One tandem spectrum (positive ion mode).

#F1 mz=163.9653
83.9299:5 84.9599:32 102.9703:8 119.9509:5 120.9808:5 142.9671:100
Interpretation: Likely inorganic or metal-containing ion. (p = 0.80). Eluted at 8.6 min.

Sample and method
Sample origin: Homo sapiens
MS platform: Q Exactive
Method: C18 positive ESI, Q Exactive
Title: Amerindians UrbanizationGradient
